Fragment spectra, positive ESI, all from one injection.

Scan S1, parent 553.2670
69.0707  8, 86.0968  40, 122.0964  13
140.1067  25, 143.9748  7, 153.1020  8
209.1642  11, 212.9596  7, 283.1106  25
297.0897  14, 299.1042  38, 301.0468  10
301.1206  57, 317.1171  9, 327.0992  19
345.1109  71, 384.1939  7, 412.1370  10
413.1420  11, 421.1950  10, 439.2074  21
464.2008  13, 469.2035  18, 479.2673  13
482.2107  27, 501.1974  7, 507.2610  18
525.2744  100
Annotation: Losses from the precursor: CO to 525.2744, C2H2O3 to 479.2673. By mass alone: 122.0964 C8H12N+, 86.0968 C5H12N+. Often a marker: 86.0968 (leucine or isoleucine immonium); isomers are possible. Ranked ion formulas (unconfirmed): C27H42N2O8P+ (score 0.10, explains 81%). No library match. tR 145 s.

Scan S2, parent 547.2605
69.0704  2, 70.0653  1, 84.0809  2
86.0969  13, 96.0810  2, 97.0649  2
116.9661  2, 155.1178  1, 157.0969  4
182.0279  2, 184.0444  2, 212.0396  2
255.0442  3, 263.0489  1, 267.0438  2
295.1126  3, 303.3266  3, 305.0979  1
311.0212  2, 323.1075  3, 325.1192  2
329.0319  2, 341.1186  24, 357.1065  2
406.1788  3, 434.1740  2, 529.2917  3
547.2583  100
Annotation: By mass alone: 155.1178 C8H15N2O+, 97.0649 C6H9O+, 96.0810 C6H10N+, 86.0969 C5H12N+, 84.0809 C5H10N+, 70.0653 C4H8N+, 69.0704 C5H9+. Often a marker: 86.0969 (leucine or isoleucine immonium); isomers are possible. Formula: undetermined. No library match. tR 153 s.

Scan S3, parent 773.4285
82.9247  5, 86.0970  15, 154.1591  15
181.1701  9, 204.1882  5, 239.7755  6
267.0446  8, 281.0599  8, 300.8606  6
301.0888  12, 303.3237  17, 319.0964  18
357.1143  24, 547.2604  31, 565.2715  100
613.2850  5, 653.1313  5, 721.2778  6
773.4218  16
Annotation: By mass alone: 154.1591 C10H20N+, 86.0970 C5H12N+. Formula: undetermined. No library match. tR 144 s.

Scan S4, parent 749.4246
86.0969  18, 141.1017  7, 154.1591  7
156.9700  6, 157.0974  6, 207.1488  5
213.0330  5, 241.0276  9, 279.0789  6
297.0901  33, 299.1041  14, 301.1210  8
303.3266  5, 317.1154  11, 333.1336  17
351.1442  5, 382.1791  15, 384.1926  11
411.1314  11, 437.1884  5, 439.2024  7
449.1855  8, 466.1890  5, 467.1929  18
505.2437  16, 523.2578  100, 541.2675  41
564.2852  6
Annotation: By mass alone: 157.0974 C7H13N2O2+, 154.1591 C10H20N+, 86.0969 C5H12N+. Often a marker: 86.0969 (leucine or isoleucine immonium); isomers are possible. Formula: undetermined. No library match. tR 148 s.

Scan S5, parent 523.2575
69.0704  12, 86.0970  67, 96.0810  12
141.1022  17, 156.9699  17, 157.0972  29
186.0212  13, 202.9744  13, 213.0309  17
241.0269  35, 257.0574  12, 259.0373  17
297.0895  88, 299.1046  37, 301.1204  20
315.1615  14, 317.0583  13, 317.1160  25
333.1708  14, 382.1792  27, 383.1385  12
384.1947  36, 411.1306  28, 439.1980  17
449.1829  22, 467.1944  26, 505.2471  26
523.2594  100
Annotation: By mass alone: 157.0972 C7H13N2O2+, 141.1022 C7H13N2O+, 96.0810 C6H10N+, 86.0970 C5H12N+, 69.0704 C5H9+. Often a marker: 86.0970 (leucine or isoleucine immonium); isomers are possible. Formula: undetermined. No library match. tR 147 s.

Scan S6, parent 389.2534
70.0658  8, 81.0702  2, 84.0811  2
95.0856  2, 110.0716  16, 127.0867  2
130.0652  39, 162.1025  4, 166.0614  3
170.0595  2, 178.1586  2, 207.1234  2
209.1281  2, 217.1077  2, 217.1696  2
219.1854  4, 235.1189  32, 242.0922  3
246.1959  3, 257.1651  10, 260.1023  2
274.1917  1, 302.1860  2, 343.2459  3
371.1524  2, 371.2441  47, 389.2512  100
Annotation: Losses from the precursor: H2O to 371.2441. By mass alone: 130.0652 C9H8N+, 110.0716 C5H8N3+, 84.0811 C5H10N+, 70.0658 C4H8N+. Often a marker: 130.0652 (indole methylene), 110.0716 (histidine immonium), 70.0658 (proline immonium); isomers are possible. Formula: undetermined. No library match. tR 144 s.

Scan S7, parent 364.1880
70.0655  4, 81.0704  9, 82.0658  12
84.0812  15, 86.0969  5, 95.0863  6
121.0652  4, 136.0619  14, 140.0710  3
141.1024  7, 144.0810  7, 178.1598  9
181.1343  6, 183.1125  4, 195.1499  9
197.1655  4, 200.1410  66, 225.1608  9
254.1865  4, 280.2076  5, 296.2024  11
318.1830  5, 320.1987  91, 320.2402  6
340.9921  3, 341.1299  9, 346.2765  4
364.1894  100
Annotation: Tentative composition C21H27NNaO3+. Confidence 0.55. tR 149 s.
Fragment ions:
m/z 70.0655 C4H8N+
m/z 81.0704 C6H9+
m/z 82.0658 C5H8N+
m/z 84.0812 C5H10N+
m/z 86.0969 C5H12N+
m/z 95.0863 C7H11+
m/z 121.0652 C8H9O+
m/z 144.0810 C10H10N+
m/z 178.1598 C12H20N+
m/z 200.1410 C12H19NNa+
m/z 280.2076 C20H26N+ loss of CHNaO3
m/z 296.2024 C20H26NO+ loss of CHNaO2
m/z 318.1830 C20H25NNaO+ loss of CH2O2
m/z 320.1987 C20H27NNaO+ loss of CO2
m/z 364.1894 C21H27NNaO3+ (precursor)

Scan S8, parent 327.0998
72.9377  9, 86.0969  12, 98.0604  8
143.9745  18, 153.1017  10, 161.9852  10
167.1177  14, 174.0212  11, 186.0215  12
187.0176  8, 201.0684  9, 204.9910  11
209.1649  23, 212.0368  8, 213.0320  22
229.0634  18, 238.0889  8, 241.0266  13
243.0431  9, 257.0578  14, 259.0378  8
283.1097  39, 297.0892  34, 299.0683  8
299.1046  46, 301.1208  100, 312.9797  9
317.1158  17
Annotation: Reads as iron adduct ion (FeC13H23N2O4+). Confidence 0.86. tR 141 s.

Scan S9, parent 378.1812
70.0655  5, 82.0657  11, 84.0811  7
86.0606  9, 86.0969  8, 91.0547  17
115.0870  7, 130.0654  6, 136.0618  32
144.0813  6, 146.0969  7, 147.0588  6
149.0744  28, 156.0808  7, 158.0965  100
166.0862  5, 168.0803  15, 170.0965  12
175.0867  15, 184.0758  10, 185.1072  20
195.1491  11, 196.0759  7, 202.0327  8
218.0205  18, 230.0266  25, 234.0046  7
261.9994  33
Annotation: Likely formula C22H23N3O3 ([M+H]+, ion C22H24N3O3+). Confidence 0.80. tR 157 s.
Fragment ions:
m/z 70.0655 C4H8N+
m/z 82.0657 C5H8N+
m/z 84.0811 C5H10N+
m/z 86.0606 C4H8NO+
m/z 86.0969 C5H12N+
m/z 91.0547 C7H7+
m/z 115.0870 C5H11N2O+
m/z 130.0654 C9H8N+
m/z 144.0813 C10H10N+
m/z 146.0969 C10H12N+
m/z 156.0808 C11H10N+
m/z 158.0965 C11H12N+
m/z 166.0862 C9H12NO2+
m/z 168.0803 C12H10N+
m/z 170.0965 C12H12N+
m/z 175.0867 C10H11N2O+
m/z 184.0758 C12H10NO+
m/z 185.1072 C12H13N2+
m/z 196.0759 C13H10NO+

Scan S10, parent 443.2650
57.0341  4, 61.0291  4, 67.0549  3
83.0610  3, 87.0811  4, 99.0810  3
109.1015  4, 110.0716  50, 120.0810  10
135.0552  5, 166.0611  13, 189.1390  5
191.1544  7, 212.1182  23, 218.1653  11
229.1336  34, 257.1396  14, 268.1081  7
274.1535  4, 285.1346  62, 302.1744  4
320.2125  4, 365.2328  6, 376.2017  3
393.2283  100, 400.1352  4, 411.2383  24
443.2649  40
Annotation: Likely formula C24H34N4O4 ([M+H]+, ion C24H35N4O4+). Confidence 0.92. tR 148 s.
Fragment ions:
m/z 61.0291 C2H5O2+
m/z 87.0811 C5H11O+
m/z 109.1015 C8H13+
m/z 110.0716 C5H8N3+
m/z 120.0810 C8H10N+
m/z 135.0552 C7H7N2O+
m/z 166.0611 C7H8N3O2+
m/z 189.1390 C12H17N2+
m/z 191.1544 C12H19N2+
m/z 212.1182 C13H14N3+
m/z 218.1653 C13H20N3+
m/z 229.1336 C14H17N2O+
m/z 257.1396 C14H17N4O+
m/z 268.1081 C15H14N3O2+
m/z 285.1346 C15H17N4O2+
m/z 443.2649 C24H35N4O4+ (precursor)

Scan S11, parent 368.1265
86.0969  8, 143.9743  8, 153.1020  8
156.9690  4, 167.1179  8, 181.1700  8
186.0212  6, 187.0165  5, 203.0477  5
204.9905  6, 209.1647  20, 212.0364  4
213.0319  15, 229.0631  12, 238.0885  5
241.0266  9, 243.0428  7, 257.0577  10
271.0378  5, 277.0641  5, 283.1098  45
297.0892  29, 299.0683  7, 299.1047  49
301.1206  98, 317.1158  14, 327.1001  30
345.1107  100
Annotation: Reads as iron adduct ion (FeC15H26N3O4+). Confidence 0.84. tR 150 s.

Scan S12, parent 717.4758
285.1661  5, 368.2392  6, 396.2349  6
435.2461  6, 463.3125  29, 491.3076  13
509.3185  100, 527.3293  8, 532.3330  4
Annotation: Formula: undetermined. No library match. tR 152 s.

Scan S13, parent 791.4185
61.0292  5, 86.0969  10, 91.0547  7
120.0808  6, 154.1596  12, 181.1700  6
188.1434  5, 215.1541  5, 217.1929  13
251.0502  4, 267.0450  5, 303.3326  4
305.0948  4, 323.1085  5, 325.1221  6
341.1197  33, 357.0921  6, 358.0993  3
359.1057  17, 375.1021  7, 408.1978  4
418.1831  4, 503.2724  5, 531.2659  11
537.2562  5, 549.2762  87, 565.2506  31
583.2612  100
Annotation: By mass alone: 154.1596 C10H20N+, 120.0808 C8H10N+, 91.0547 C7H7+, 86.0969 C5H12N+. Formula: undetermined. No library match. tR 153 s.

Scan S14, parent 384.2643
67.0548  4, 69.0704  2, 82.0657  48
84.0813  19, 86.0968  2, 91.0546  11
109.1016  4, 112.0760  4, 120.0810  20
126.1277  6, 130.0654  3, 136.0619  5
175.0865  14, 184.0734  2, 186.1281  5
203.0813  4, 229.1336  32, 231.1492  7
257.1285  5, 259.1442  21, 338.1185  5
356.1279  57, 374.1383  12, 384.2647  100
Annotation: Tentative composition C23H34N3O2+. Confidence 0.53. tR 146 s.
Fragment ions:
m/z 67.0548 C5H7+
m/z 82.0657 C5H8N+
m/z 84.0813 C5H10N+
m/z 91.0546 C7H7+
m/z 109.1016 C8H13+
m/z 112.0760 C6H10NO+
m/z 120.0810 C8H10N+
m/z 126.1277 C8H16N+
m/z 130.0654 C9H8N+
m/z 175.0865 C10H11N2O+
m/z 186.1281 C13H16N+
m/z 203.0813 C11H11N2O2+
m/z 229.1336 C14H17N2O+
m/z 231.1492 C14H19N2O+
m/z 257.1285 C15H17N2O2+
m/z 259.1442 C15H19N2O2+
m/z 384.2647 C23H34N3O2+ (precursor)

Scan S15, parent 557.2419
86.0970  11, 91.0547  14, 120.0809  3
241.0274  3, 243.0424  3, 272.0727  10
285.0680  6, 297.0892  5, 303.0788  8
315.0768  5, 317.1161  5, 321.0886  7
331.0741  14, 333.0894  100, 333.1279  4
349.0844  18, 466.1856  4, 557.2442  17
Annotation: By mass alone: 91.0547 C7H7+, 86.0970 C5H12N+. Formula: undetermined. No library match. tR 153 s.

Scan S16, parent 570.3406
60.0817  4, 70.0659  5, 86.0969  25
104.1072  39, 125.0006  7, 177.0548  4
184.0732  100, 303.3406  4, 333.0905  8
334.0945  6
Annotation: Tentatively the lipid LPC 18:1;O3 (C26H52NO10P, [M+H]+). Confidence 0.93. tR 157 s.
Fragment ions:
m/z 60.0817 C3H10N+
m/z 70.0659 C4H8N+
m/z 86.0969 C5H12N+
m/z 104.1072 C5H14NO+
m/z 125.0006 C2H6O4P+
m/z 184.0732 C5H15NO4P+

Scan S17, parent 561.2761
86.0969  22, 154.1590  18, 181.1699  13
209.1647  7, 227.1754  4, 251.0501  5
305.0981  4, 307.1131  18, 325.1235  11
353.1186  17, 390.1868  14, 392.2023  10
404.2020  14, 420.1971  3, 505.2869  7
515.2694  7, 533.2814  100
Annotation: By mass alone: 154.1590 C10H20N+, 86.0969 C5H12N+. Often a marker: 86.0969 (leucine or isoleucine immonium); isomers are possible. Ranked ion formulas (unconfirmed): C36H37N2O4+ (score 0.22, explains 93%). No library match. tR 145 s.

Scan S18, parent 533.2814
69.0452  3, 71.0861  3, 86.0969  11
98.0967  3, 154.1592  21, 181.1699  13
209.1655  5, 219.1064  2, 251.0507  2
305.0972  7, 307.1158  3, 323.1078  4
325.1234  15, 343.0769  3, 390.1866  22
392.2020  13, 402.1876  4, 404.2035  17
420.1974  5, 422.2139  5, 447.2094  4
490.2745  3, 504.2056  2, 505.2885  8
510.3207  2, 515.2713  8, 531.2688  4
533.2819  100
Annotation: Losses from the precursor: H2O to 515.2713, CO to 505.2885. By mass alone: 154.1592 C10H20N+, 98.0967 C6H12N+, 86.0969 C5H12N+, 71.0861 C5H11+, 69.0452 C3H5N2+. Often a marker: 86.0969 (leucine or isoleucine immonium); isomers are possible. Formula: undetermined. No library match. tR 140 s.

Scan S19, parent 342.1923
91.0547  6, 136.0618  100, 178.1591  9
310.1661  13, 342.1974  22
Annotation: Losses from the precursor: CH4O to 310.1661. Ranked ion formulas (unconfirmed): C18H24N5O2+ (score 0.80, explains 83%). The first would be C18H23N5O2 as [M+H]+. Under C18H24N5O2+: fragment formulas: 178.1591 C12H20N+, 136.0618 C5H6N5+, 91.0547 C7H7+. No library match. tR 154 s.

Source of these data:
Organism or sample type: Staphylococcus
Instrument: Q Exactive HF
Preparation in this study: Butanol extraction of culture supernatant; LC-MS/MS on Q Exactive HF.
Run details: medium: BM
Dataset: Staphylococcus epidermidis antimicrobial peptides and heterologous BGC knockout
